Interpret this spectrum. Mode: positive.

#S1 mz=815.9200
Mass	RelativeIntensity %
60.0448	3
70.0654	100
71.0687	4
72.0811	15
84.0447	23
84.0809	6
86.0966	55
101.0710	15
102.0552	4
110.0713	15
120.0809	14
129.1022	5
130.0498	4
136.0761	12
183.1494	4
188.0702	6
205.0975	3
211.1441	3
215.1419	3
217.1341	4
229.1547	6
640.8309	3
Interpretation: Low-mass fragments fit 136.0761 C8H10NO+, 129.1022 C6H13N2O+, 120.0809 C8H10N+, 110.0713 C5H8N3+, 101.0710 C4H9N2O+, 86.0966 C5H12N+, 84.0809 C5H10N+, 84.0447 C4H6NO+, 72.0811 C4H10N+, 70.0654 C4H8N+. Eluted at 5.8 min.

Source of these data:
Organism or sample type: Escherichia coli
Mass spectrometer: Q Exactive
Preparation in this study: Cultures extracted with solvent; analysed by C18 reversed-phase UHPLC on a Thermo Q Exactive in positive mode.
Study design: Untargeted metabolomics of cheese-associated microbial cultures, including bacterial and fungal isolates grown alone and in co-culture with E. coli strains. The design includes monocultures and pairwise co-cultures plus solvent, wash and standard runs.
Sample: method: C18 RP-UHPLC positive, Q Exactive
Data set: cheese cultures - Jan 2018
